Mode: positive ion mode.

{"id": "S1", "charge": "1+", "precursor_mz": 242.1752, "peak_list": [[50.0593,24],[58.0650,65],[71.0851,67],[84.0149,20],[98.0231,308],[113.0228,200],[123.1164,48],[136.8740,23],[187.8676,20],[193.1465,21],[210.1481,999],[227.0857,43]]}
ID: Likely formula C13H23NO3 ([M+H]+, ion C13H24NO3+). Observed at 483 s.
Peak formulas, by exact mass: 58.0650 = C3H8N+; 71.0851 = C5H11+; 98.0231 = C4H4NO2+; 113.0228 = C5H5O3+; 123.1164 = C9H15+; 210.1481 = C12H20NO2+ (loss of CH4O)

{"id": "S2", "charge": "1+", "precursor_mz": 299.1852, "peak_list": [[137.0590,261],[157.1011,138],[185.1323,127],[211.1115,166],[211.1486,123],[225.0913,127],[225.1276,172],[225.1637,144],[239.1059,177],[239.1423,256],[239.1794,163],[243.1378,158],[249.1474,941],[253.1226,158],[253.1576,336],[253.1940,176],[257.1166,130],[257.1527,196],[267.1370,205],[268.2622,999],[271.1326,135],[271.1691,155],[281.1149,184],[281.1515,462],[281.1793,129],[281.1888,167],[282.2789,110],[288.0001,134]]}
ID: Best ion formula, uncertain: C16H27O5+. Observed at 504 s.

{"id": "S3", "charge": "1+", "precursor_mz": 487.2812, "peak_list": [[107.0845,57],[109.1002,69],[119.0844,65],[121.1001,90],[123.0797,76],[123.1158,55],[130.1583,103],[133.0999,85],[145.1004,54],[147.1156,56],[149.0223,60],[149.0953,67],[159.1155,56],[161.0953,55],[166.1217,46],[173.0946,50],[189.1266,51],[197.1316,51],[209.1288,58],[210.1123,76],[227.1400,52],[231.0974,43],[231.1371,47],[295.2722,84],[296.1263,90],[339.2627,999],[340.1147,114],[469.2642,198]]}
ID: Small ions: 149.0953 C10H13O+, 149.0223 C8H5O3+, 145.1004 C11H13+, 130.1583 C8H20N+, 123.1158 C9H15+, 123.0797 C8H11O+, 109.1002 C8H13+, 107.0845 C8H11+. Observed at 542 s.

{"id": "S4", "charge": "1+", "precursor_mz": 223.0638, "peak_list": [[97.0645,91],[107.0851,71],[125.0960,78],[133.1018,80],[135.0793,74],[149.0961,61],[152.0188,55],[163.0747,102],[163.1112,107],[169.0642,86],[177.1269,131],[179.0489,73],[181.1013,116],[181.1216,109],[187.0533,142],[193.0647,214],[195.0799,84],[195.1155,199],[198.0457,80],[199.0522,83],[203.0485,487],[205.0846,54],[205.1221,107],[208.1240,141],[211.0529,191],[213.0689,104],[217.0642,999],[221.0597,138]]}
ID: Small ions: 125.0960 C8H13O+, 107.0851 C8H11+, 97.0645 C6H9O+. Observed at 615 s.

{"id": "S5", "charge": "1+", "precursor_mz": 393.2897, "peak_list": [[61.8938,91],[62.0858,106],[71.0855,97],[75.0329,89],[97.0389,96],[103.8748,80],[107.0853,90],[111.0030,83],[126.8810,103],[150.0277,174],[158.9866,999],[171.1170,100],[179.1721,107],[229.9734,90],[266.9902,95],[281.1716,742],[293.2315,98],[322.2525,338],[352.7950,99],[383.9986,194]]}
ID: Small ions: 107.0853 C8H11+, 97.0389 C4H5N2O+, 71.0855 C5H11+. Observed at 675 s.

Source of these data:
Source given for the study: environmental samples
Acquired on: LTQ Orbitrap Elite
Material: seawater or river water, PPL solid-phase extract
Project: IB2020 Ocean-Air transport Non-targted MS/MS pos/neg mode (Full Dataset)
